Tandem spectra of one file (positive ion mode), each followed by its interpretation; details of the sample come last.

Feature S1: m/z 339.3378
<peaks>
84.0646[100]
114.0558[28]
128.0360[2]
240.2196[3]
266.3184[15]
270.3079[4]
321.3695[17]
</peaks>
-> Composition C21H43N2O+; not identified further. This scan alone may not settle the call. Much of the strong signal is not assigned to this ion. RT = 406 s

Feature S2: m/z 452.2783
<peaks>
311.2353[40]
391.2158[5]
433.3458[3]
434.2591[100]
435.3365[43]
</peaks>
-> Ion formula probably C21H43NO7P+. This scan alone may not settle the call. Much of the strong signal is not assigned to this ion. RT = 410 s

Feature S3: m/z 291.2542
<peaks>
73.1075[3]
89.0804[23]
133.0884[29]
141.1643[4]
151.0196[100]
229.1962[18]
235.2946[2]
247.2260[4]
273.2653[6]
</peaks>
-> Composition C16H35O4+; not identified further. This scan alone may not settle the call. Much of the strong signal is not assigned to this ion. RT = 401 s

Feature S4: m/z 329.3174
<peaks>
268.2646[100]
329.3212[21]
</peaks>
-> Composition C19H41N2O2+; not identified further. This scan alone may not settle the call. RT = 431 s.
Ranked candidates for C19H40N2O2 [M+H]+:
- N,N-dimethyl-3-(tetradecanoylamino)propan-1-amine oxide, CCCCCCCCCCCCCC(=O)NCCC[N+](C)(C)[O-] (0.29)
- other (0.71)

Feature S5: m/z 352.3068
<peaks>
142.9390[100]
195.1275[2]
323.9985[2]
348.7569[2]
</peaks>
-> Composition C18H42NO5+; not identified further. Another ion of the same compound would help confirm this. Much of the strong signal is not assigned to this ion. RT = 388 s

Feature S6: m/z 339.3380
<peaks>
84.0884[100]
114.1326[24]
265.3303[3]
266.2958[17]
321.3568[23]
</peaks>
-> Ion formula probably C21H43N2O+. This scan alone may not settle the call. Much of the strong signal is not assigned to this ion. RT = 427 s

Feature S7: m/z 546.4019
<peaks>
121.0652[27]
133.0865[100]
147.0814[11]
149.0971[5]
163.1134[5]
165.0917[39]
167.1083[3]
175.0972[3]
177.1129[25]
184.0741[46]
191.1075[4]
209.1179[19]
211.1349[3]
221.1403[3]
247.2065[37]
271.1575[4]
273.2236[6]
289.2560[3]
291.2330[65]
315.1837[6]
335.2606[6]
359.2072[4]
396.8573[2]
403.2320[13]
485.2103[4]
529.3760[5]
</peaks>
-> Low-mass fragments fit 165.0917 C10H13O2+, 133.0865 C6H13O3+, 121.0652 C8H9O+. Often a marker: 133.0865 (polyethylene glycol unit); isomers are possible. No confident formula. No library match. RT = 427 s

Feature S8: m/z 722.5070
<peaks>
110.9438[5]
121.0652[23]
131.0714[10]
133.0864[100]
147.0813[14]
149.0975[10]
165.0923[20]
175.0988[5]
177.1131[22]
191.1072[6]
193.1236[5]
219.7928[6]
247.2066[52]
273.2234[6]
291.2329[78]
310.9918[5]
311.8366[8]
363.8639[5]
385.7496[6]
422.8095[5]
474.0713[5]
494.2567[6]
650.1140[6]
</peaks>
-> Tentatively CCCCCCCCCc1ccc(OCCOCCOCCOCCOCCOCCOCCOCCOCCOCCOCCO)cc1 or a related isomer (C37H68O12, [M+NH4]+). RT = 405 s.
Ranked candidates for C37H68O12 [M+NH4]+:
- CCCCCCCCCc1ccc(OCCOCCOCCOCCOCCOCCOCCOCCOCCOCCOCCO)cc1 (0.39)
- CCCCCCC(C)(C)c1ccc(OCCOCCOCCOCCOCCOCCOCCOCCOCCOCCOCCO)cc1 (0.05)
- CCC(C)CCC(CC)c1ccc(OCCOCCOCCOCCOCCOCCOCCOCCOCCOCCOCCO)cc1 (0.05)
- CCCCCC(C)(CC)c1ccc(OCCOCCOCCOCCOCCOCCOCCOCCOCCOCCOCCO)cc1 (0.04)
- other (0.47)

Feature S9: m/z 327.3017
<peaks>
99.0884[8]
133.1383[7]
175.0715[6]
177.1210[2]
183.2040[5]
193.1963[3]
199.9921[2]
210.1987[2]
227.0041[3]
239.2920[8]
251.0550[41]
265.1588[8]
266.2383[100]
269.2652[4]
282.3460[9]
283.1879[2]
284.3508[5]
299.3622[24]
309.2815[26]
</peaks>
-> Ion formula probably C19H39N2O2+. This scan alone may not settle the call. Much of the strong signal is not assigned to this ion. RT = 428 s

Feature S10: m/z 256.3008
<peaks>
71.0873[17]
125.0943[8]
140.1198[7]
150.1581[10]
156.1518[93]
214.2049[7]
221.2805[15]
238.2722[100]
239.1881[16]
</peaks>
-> Ion formula probably C17H38N+. This scan alone may not settle the call. Much of the strong signal is not assigned to this ion. RT = 414 s

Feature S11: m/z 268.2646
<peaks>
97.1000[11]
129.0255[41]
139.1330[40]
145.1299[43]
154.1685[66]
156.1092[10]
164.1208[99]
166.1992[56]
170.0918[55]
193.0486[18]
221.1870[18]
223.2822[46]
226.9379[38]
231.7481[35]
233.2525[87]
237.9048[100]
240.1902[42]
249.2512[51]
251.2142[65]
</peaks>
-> Ion formula probably C17H34NO+. This scan alone may not settle the call. Much of the strong signal is not assigned to this ion. RT = 411 s

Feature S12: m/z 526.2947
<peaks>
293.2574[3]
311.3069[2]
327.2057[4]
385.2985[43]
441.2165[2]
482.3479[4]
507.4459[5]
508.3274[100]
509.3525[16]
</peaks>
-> Composition C27H45NO7P+; not identified further. This scan alone may not settle the call. Much of the strong signal is not assigned to this ion. RT = 412 s

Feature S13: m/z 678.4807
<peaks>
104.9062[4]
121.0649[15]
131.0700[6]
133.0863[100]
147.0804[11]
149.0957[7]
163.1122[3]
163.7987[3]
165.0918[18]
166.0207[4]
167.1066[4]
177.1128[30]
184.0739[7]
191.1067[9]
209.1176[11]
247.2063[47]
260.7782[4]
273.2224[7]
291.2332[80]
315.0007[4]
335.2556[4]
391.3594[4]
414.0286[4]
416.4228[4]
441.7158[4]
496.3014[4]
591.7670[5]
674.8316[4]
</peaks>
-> Assigned ions: 291.2332 C19H31O2+, 247.2063 C17H27O+, 133.0863 C6H13O3+. Tentatively CCCCCCCCCc1ccc(OCCOCCOCCOCCOCCOCCOCCOCCOCCOCCO)cc1 or a related isomer (C35H64O11, [M+NH4]+). Class: Phenol ethers. RT = 408 s.
Ranked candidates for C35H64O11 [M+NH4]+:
- CCCCCCCCCc1ccc(OCCOCCOCCOCCOCCOCCOCCOCCOCCOCCO)cc1 (0.34)
- CC(C)CC(C)CC(C)c1ccc(OCCOCCOCCOCCOCCOCCOCCOCCOCCOCCO)cc1 (0.06)
- CCC(C)CCC(CC)c1ccc(OCCOCCOCCOCCOCCOCCOCCOCCOCCOCCO)cc1 (0.06)
- CCCCCCC(C)(C)c1ccc(OCCOCCOCCOCCOCCOCCOCCOCCOCCOCCO)cc1 (0.04)
- CC(C)CCCCCCc1ccc(OCCOCCOCCOCCOCCOCCOCCOCCOCCOCCO)cc1 (0.03)
- other (0.47)

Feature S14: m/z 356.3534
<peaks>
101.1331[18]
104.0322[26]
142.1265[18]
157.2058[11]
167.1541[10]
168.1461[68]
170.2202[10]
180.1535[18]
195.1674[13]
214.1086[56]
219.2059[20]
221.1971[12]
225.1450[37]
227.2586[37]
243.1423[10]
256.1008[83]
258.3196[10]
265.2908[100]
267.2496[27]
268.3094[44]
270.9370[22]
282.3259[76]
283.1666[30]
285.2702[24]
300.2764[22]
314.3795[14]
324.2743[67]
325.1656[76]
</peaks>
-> Losses from the precursor: C3H9NO2 to 265.2908. Composition C22H46NO2+; not identified further. Much of the strong signal is not assigned to this ion. RT = 433 s

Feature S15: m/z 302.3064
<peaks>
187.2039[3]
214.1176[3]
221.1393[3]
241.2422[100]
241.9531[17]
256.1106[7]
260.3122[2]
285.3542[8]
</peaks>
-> Composition C18H40NO2+; not identified further. RT = 420 s

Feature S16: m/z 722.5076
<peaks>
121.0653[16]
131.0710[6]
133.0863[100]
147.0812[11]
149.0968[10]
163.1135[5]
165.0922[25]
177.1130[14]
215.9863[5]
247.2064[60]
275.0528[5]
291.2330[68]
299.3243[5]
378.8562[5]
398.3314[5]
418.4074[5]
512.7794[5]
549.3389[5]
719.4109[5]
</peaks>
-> Tentatively CCCCCCCCCc1ccc(OCCOCCOCCOCCOCCOCCOCCOCCOCCOCCOCCO)cc1 or a related isomer (C37H68O12, [M+NH4]+). RT = 425 s.
Ranked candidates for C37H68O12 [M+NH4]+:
- CCCCCCCCCc1ccc(OCCOCCOCCOCCOCCOCCOCCOCCOCCOCCOCCO)cc1 (0.39)
- CCCCCCC(C)(C)c1ccc(OCCOCCOCCOCCOCCOCCOCCOCCOCCOCCOCCO)cc1 (0.05)
- CCC(C)CCC(CC)c1ccc(OCCOCCOCCOCCOCCOCCOCCOCCOCCOCCOCCO)cc1 (0.05)
- CCCCCC(C)(CC)c1ccc(OCCOCCOCCOCCOCCOCCOCCOCCOCCOCCOCCO)cc1 (0.04)
- other (0.47)

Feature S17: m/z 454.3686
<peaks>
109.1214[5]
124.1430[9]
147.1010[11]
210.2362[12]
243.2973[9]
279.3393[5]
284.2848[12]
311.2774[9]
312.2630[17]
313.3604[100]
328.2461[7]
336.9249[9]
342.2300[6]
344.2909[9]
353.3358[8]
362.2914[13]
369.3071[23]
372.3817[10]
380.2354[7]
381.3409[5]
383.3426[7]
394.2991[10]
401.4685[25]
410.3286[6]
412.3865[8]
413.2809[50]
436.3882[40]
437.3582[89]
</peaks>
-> Ion formula probably C30H48NO2+. This scan alone may not settle the call. Much of the strong signal is not assigned to this ion. RT = 391 s

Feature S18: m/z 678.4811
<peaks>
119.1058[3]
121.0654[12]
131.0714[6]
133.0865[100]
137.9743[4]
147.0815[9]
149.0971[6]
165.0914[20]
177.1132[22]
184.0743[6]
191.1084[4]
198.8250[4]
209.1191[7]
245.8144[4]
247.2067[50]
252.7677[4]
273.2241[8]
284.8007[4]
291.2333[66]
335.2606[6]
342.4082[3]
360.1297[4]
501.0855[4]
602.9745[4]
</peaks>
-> Tentatively CCCCCCCCCc1ccc(OCCOCCOCCOCCOCCOCCOCCOCCOCCOCCO)cc1 or a related isomer (C35H64O11, [M+NH4]+). Class: Phenol ethers. RT = 429 s.
Ranked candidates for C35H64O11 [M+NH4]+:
- CCCCCCCCCc1ccc(OCCOCCOCCOCCOCCOCCOCCOCCOCCOCCO)cc1 (0.34)
- CC(C)CC(C)CC(C)c1ccc(OCCOCCOCCOCCOCCOCCOCCOCCOCCOCCO)cc1 (0.06)
- CCC(C)CCC(CC)c1ccc(OCCOCCOCCOCCOCCOCCOCCOCCOCCOCCO)cc1 (0.06)
- CCCCCCC(C)(C)c1ccc(OCCOCCOCCOCCOCCOCCOCCOCCOCCOCCO)cc1 (0.04)
- CC(C)CCCCCCc1ccc(OCCOCCOCCOCCOCCOCCOCCOCCOCCOCCO)cc1 (0.03)
- other (0.47)

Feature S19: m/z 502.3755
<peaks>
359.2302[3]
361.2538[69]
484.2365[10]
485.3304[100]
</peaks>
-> Composition C27H52NO7+; not identified further. This scan alone may not settle the call. RT = 412 s

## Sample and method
Organism: Homo sapiens
Acquired on: LTQ Orbitrap Velos
Study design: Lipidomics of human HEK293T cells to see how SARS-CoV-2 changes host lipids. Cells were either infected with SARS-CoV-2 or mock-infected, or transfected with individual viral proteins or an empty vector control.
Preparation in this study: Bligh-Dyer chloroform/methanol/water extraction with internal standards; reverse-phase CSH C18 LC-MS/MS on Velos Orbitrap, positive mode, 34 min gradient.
Strain: HEK293T
Time: 48 h
Material: cells
Treatment: viral protein NSP11 plasmid
Data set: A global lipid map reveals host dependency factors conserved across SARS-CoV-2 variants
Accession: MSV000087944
